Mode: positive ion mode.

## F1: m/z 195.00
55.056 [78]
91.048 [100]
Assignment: Reads as inorganic or metal-containing ion. This scan alone may not settle the call. Estimated probability 0.78. It comes off at 3.1 min.

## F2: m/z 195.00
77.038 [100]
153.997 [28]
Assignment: Reads as inorganic or metal-containing ion. This scan alone may not settle the call. Estimated probability 0.78. It comes off at 2.9 min.

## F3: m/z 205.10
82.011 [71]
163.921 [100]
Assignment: Reads as inorganic or metal-containing ion. This scan alone may not settle the call. Estimated probability 0.78. It comes off at 3.2 min.

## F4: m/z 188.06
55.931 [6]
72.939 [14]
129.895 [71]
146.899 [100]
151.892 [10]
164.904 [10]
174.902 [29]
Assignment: Reads as inorganic or metal-containing ion. Estimated probability 0.80. It comes off at 3.0 min.

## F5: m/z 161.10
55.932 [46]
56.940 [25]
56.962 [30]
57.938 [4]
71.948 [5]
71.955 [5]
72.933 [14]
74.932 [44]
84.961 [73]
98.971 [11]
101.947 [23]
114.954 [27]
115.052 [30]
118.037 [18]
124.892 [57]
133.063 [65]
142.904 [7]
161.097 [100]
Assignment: Reads as inorganic or metal-containing ion. Estimated probability 0.80. It comes off at 3.1 min.

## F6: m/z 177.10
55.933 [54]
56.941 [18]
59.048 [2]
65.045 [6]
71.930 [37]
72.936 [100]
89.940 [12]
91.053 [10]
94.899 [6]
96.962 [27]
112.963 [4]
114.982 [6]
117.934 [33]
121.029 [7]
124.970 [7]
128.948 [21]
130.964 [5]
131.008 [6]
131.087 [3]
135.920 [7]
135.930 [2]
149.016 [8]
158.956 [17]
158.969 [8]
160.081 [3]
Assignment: Reads as inorganic or metal-containing ion. Estimated probability 0.80. It comes off at 3.1 min.

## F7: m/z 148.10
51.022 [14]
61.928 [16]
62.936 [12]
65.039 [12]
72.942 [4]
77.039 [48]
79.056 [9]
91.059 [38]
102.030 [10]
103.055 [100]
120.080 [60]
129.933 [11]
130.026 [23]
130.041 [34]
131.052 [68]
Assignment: Reads as inorganic or metal-containing ion. This scan alone may not settle the call. Estimated probability 0.78. It comes off at 3.0 min.

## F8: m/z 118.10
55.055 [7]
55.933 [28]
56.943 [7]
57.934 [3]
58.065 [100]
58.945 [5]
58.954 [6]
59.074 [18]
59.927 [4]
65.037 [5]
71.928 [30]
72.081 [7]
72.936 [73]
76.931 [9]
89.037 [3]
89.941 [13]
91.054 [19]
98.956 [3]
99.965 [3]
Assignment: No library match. No confident formula. It comes off at 2.9 min.

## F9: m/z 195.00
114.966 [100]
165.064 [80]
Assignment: Reads as inorganic or metal-containing ion. This scan alone may not settle the call. Estimated probability 0.78. It comes off at 2.9 min.

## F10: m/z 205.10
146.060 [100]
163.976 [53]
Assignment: Reads as inorganic or metal-containing ion. This scan alone may not settle the call. Estimated probability 0.78. It comes off at 3.0 min.

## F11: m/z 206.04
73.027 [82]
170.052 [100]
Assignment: Reads as inorganic or metal-containing ion. This scan alone may not settle the call. Estimated probability 0.78. It comes off at 3.1 min.

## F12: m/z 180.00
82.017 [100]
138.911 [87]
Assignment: Reads as inorganic or metal-containing ion. This scan alone may not settle the call. Estimated probability 0.78. It comes off at 3.1 min.

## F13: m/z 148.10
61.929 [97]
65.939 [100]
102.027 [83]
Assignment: Reads as inorganic or metal-containing ion. This scan alone may not settle the call. Estimated probability 0.75. It comes off at 2.9 min.

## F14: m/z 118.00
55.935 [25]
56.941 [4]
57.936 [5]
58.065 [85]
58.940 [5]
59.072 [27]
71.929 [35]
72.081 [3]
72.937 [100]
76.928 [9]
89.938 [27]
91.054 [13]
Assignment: Reads as inorganic or metal-containing ion. Estimated probability 0.80. It comes off at 3.1 min.

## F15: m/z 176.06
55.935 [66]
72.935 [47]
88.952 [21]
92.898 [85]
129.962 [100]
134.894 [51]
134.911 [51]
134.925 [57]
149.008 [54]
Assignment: Reads as inorganic or metal-containing ion. This scan alone may not settle the call. Estimated probability 0.78. It comes off at 3.1 min.

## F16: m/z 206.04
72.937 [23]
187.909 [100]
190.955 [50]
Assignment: Reads as inorganic or metal-containing ion. This scan alone may not settle the call. Estimated probability 0.78. It comes off at 3.1 min.

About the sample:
Species: Mus musculus
MS platform: ABI Sciex 5600 TripleTOF
Preparation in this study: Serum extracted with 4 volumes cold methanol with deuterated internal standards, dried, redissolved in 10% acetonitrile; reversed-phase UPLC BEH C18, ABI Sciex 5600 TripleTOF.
Genotype: wild type
Treatment: PCB126
Material: serum
Run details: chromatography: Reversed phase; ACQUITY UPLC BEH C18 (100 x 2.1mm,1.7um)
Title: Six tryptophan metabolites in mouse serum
